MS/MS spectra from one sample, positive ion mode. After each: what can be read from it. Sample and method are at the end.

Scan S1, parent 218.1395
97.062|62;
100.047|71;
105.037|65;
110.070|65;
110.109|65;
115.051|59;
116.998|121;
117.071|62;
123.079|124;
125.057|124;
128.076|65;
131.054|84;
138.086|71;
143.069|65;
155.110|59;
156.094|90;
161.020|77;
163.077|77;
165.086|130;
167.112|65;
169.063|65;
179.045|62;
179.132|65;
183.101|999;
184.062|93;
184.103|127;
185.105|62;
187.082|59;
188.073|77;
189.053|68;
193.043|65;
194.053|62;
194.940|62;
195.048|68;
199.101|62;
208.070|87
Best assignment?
Tentative composition C10H20NO4+. Observed at 2.0 min.
Peak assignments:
  97.062 = C6H9O+
  123.079 = C8H11O+
  143.069 = C7H11O3+
  183.101 = C10H15O3+

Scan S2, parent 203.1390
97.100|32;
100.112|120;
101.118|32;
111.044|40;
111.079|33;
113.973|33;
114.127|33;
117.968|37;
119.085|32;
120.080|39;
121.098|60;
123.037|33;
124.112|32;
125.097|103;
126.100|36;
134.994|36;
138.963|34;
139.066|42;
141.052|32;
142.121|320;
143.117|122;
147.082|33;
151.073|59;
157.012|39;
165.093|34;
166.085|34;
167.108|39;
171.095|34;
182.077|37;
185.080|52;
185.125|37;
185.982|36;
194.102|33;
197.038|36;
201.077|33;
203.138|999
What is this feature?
Tentative composition C9H19N2O3+. Observed at 2.1 min.
Peak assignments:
  97.100 = C7H13+
  100.112 = C6H14N+
  111.044 = C6H7O2+
  111.079 = C7H11O+
  114.127 = C7H16N+
  120.080 = C8H10N+
  121.098 = C4H13N2O2+
  124.112 = C8H14N+
  125.097 = C8H13O+
  142.121 = C8H16NO+
  143.117 = C7H15N2O+
  203.138 = C9H19N2O3+ (precursor)

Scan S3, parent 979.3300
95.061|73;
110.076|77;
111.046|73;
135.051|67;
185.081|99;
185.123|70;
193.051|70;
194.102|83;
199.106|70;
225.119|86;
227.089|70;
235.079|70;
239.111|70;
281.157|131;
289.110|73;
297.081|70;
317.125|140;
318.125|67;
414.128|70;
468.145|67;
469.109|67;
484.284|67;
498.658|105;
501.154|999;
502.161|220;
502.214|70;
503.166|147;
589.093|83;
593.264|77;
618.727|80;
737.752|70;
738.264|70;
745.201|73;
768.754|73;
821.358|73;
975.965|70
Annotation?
Ion formula C40H60NaO26+; adduct and structure open. A better scan would help confirm this. Observed at 2.3 min.
Possible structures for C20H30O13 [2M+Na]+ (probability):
  Kelampayoside A, COc1cc(OC2OC(COC3OCC(O)(CO)C3O)C(O)C(O)C2O)cc(OC)c1OC: 0.15
  not listed: 0.85
Peak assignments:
  185.081 = C9H13O4+
  199.106 = C12H16NaO+
  239.111 = C9H19O7+
  281.157 = C12H25O7+
  289.110 = C9H21O10+
  589.093 = C21H26NaO18+

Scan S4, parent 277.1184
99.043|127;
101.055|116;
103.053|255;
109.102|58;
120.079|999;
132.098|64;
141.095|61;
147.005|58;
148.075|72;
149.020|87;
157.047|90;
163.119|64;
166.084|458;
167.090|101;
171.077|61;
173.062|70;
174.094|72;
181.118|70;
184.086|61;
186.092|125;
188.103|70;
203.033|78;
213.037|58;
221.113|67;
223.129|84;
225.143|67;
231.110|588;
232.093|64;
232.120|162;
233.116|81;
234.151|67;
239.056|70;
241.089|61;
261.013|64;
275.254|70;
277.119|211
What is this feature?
Tentative composition C14H17N2O4+. Class: Carboxylic acids and derivatives. Observed at 2.5 min.
Possible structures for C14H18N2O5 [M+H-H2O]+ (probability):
  Glutamylphenylalanine, NC(CCC(=O)NC(Cc1ccccc1)C(=O)O)C(=O)O: 0.10
  not listed: 0.90
Peak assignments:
  99.043 = C5H7O2+
  103.053 = C8H7+
  109.102 = C8H13+
  120.079 = C8H10N+
  148.075 = C9H10NO+
  166.084 = C9H12NO2+
  171.077 = C7H11N2O3+
  186.092 = C12H12NO+
  203.033 = C11H7O4+
  231.110 = C13H15N2O2+
  277.119 = C14H17N2O4+ (precursor)

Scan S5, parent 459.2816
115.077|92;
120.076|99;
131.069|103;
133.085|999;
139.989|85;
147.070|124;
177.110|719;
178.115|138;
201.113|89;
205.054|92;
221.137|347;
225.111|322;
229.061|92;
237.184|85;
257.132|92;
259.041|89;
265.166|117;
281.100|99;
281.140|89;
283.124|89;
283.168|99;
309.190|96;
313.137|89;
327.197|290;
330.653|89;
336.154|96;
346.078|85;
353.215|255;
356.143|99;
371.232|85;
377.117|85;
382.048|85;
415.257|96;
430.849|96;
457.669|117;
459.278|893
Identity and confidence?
Likely decaethylene glycol, OCCOCCOCCOCCOCCOCCOCCOCCOCCOCCO (C20H42O11, [M+H]+). Class: Organooxygen compounds. Observed at 2.6 min.
Possible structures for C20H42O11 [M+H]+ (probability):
  decaethylene glycol, OCCOCCOCCOCCOCCOCCOCCOCCOCCOCCO: 0.83
  not listed: 0.17
Peak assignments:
  131.069 = C6H11O3+
  133.085 = C6H13O3+
  177.110 = C8H17O4+
  201.113 = C10H17O4+
  221.137 = C10H21O5+
  225.111 = C12H17O4+
  237.184 = C15H25O2+
  265.166 = C12H25O6+
  309.190 = C14H29O7+
  327.197 = C14H31O8+
  353.215 = C16H33O8+
  459.278 = C20H43O11+ (precursor)

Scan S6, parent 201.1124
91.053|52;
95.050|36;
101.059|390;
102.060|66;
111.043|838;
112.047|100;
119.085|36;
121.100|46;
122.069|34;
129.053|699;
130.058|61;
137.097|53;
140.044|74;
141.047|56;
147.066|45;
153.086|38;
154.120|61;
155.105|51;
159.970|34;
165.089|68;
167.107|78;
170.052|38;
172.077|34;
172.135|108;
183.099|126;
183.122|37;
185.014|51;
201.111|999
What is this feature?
Tentative composition C10H17O4+. Observed at 2.7 min.
Possible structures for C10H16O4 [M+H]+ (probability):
  1,6-dioxacyclododecane-7,12-dione, O=C1CCCCC(=O)OCCCCO1: 0.11
  3-methyl-1,5-dioxacycloundecane-6,11-dione, CC1COC(=O)CCCCC(=O)OC1: 0.07
  2,3-dimethyl-1,4-dioxecane-5,10-dione, CC1OC(=O)CCCCC(=O)OC1C: 0.04
  2,2-dimethyl-1,4-dioxecane-5,10-dione, CC1(C)COC(=O)CCCCC(=O)O1: 0.04
  not listed: 0.74
Peak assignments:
  91.053 = C7H7+
  95.050 = C6H7O+
  101.059 = C5H9O2+
  111.043 = C6H7O2+
  119.085 = C9H11+
  121.100 = C9H13+
  129.053 = C6H9O3+
  147.066 = C6H11O4+
  155.105 = C9H15O2+
  165.089 = C10H13O2+
  183.099 = C10H15O3+
  201.111 = C10H17O4+ (precursor)

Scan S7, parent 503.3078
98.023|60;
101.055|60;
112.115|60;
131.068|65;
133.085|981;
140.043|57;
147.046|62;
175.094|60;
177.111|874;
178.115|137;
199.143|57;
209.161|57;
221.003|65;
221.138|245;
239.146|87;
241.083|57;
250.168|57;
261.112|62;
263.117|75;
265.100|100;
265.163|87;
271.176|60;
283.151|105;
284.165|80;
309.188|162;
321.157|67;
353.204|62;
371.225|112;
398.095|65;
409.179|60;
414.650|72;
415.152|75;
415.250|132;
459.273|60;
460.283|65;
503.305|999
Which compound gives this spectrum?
Likely undecaethylene glycol, OCCOCCOCCOCCOCCOCCOCCOCCOCCOCCOCCO (C22H46O12, [M+H]+). Class: Organooxygen compounds. Observed at 2.7 min.
Possible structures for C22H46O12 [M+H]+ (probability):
  undecaethylene glycol, OCCOCCOCCOCCOCCOCCOCCOCCOCCOCCOCCO: 0.83
  not listed: 0.17
Peak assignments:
  131.068 = C6H11O3+
  133.085 = C6H13O3+
  175.094 = C8H15O4+
  177.111 = C8H17O4+
  221.138 = C10H21O5+
  239.146 = C10H23O6+
  241.083 = C15H13O3+
  261.112 = C15H17O4+
  265.163 = C12H25O6+
  309.188 = C14H29O7+
  371.225 = C16H35O9+
  415.250 = C18H39O10+
  459.273 = C20H43O11+
  503.305 = C22H47O12+ (precursor)

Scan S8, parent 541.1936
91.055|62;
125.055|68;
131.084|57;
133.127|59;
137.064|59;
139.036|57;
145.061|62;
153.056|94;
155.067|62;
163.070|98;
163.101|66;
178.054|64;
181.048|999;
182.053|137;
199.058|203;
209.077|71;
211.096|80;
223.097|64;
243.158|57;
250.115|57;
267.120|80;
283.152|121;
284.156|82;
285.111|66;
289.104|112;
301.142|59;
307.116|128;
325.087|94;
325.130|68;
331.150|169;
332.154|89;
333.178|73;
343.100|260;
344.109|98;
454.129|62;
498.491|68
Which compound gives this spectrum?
Tentative composition C25H33O13+. Observed at 2.8 min.
Peak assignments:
  91.055 = C7H7+
  131.084 = C10H11+
  181.048 = C9H9O4+
  199.058 = C9H11O5+
  211.096 = C11H15O4+
  223.097 = C12H15O4+
  243.158 = C13H23O4+
  267.120 = C14H19O5+
  283.152 = C15H23O5+
  285.111 = C17H17O4+
  289.104 = C16H17O5+
  301.142 = C18H21O4+
  307.116 = C16H19O6+
  325.087 = C15H17O8+
  325.130 = C16H21O7+
  331.150 = C19H23O5+
  343.100 = C15H19O9+

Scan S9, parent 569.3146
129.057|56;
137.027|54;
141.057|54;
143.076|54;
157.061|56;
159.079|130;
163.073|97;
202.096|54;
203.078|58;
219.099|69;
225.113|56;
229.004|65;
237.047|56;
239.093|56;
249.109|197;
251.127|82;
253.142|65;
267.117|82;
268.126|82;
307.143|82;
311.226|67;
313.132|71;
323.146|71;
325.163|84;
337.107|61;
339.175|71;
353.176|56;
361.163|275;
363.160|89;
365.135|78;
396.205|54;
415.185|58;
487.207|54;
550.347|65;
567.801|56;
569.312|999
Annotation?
Tentative composition C24H50NaO13+. This ion alone may not settle the call. Observed at 2.8 min.

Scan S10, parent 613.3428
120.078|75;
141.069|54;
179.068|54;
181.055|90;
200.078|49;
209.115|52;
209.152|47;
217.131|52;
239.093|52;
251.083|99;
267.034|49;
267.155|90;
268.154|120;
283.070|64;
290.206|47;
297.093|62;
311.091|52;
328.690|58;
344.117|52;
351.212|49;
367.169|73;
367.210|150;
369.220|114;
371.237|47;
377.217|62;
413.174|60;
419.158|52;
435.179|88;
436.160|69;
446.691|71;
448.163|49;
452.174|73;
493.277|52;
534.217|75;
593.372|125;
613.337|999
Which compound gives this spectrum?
Tentative composition C26H54NaO14+. This ion alone may not settle the call. Observed at 2.9 min.

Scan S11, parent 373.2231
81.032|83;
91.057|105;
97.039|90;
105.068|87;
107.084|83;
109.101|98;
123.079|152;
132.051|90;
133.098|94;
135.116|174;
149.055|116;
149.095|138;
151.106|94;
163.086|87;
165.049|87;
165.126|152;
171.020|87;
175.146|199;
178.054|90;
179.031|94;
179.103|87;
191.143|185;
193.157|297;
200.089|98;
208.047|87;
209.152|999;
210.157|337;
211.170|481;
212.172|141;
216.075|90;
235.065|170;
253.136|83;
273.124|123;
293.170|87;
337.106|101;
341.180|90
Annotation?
Tentative composition C19H33O7+. Observed at 2.9 min.
Peak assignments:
  81.032 = C5H5O+
  105.068 = C8H9+
  107.084 = C8H11+
  109.101 = C8H13+
  123.079 = C8H11O+
  135.116 = C10H15+
  149.095 = C10H13O+
  165.126 = C11H17O+
  175.146 = C13H19+
  179.031 = C9H7O4+
  191.143 = C13H19O+
  193.157 = C13H21O+
  209.152 = C13H21O2+
  211.170 = C13H23O2+
  293.170 = C17H25O4+

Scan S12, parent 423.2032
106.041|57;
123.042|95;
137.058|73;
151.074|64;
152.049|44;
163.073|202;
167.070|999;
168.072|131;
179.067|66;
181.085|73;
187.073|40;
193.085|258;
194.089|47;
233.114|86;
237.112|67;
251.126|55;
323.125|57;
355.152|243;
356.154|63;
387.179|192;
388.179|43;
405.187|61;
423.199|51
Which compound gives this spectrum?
[M+H]+ of C22H30O8; best candidate, uncertain: 5,5'-Dimethoxysecoisolariciresinol, COc1cc(CC(CO)C(CO)Cc2cc(OC)c(O)c(OC)c2)cc(OC)c1O. Class: Dibenzylbutane lignans. Observed at 3.0 min.
Possible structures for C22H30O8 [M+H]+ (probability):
  5,5'-Dimethoxysecoisolariciresinol, COc1cc(CC(CO)C(CO)Cc2cc(OC)c(O)c(OC)c2)cc(OC)c1O: 0.57
  not listed: 0.43
Peak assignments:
  123.042 = C7H7O2+
  137.058 = C8H9O2+
  151.074 = C9H11O2+
  163.073 = C10H11O2+
  167.070 = C9H11O3+
  179.067 = C10H11O3+
  181.085 = C10H13O3+
  187.073 = C12H11O2+
  193.085 = C11H13O3+
  233.114 = C14H17O3+
  237.112 = C13H17O4+
  251.126 = C14H19O4+
  323.125 = C20H19O4+
  355.152 = C21H23O5+
  387.179 = C22H27O6+
  405.187 = C22H29O7+
  423.199 = C22H31O8+ (precursor)

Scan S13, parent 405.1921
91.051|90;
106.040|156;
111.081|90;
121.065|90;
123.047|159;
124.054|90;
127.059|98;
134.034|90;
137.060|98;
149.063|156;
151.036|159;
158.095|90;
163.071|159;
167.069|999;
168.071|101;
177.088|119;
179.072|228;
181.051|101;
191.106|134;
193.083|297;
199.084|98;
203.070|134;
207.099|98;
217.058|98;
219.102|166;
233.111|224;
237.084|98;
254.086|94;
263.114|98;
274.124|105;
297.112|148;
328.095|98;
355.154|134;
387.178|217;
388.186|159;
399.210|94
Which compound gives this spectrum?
Tentative composition C22H29O7+. Observed at 3.0 min.
Peak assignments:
  111.081 = C7H11O+
  121.065 = C8H9O+
  137.060 = C8H9O2+
  151.036 = C8H7O3+
  167.069 = C9H11O3+
  177.088 = C11H13O2+
  181.051 = C9H9O4+
  191.106 = C12H15O2+
  193.083 = C11H13O3+
  203.070 = C12H11O3+
  207.099 = C12H15O3+
  219.102 = C13H15O3+
  263.114 = C11H19O7+
  355.154 = C21H23O5+
  387.178 = C22H27O6+

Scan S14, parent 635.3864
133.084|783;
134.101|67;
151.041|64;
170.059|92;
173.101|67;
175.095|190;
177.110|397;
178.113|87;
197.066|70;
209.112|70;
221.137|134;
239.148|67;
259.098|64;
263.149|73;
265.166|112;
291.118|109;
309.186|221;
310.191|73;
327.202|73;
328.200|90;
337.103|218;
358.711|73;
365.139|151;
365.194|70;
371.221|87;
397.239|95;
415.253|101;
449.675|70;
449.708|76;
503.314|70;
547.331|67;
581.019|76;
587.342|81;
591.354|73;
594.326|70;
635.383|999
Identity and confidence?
Likely HO-PEG14-OH, OCCOCCOCCOCCOCCOCCOCCOCCOCCOCCOCCOCCOCCOCCO (C28H58O15, [M+H]+). Observed at 3.0 min.
Possible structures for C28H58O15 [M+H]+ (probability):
  HO-PEG14-OH, OCCOCCOCCOCCOCCOCCOCCOCCOCCOCCOCCOCCOCCOCCO: 0.83
  not listed: 0.17
Peak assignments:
  133.084 = C6H13O3+
  175.095 = C8H15O4+
  177.110 = C8H17O4+
  197.066 = C6H13O7+
  221.137 = C10H21O5+
  239.148 = C10H23O6+
  259.098 = C8H19O9+
  263.149 = C12H23O6+
  327.202 = C14H31O8+
  397.239 = C18H37O9+
  415.253 = C18H39O10+
  503.314 = C26H47O9+
  547.331 = C24H51O13+
  591.354 = C26H55O14+
  635.383 = C28H59O15+ (precursor)

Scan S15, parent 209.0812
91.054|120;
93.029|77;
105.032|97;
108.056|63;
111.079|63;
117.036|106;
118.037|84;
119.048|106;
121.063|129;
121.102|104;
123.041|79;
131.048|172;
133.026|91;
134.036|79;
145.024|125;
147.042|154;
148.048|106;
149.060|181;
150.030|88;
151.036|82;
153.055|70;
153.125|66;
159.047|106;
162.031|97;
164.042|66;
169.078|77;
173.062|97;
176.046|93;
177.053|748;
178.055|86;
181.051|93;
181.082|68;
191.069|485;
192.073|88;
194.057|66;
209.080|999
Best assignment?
Ion C11H13O4+, likely [M+H]+ of C11H12O4; structure open. Observed at 3.0 min.
Possible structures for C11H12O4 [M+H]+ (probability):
  Sinapaldehyde, COc1cc(C=CC=O)cc(OC)c1O: 0.32
  Methyl ferulate, COC(=O)C=Cc1ccc(O)c(OC)c1: 0.04
  not listed: 0.64
Peak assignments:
  91.054 = C7H7+
  105.032 = C7H5O+
  111.079 = C7H11O+
  119.048 = C8H7O+
  121.063 = C8H9O+
  121.102 = C9H13+
  131.048 = C9H7O+
  133.026 = C8H5O2+
  147.042 = C9H7O2+
  149.060 = C9H9O2+
  153.055 = C8H9O3+
  177.053 = C10H9O3+
  181.051 = C9H9O4+
  191.069 = C11H11O3+
  209.080 = C11H13O4+ (precursor)

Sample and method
Sample origin: Homo sapiens
Instrument: maXis
Material: skin swab
Dataset: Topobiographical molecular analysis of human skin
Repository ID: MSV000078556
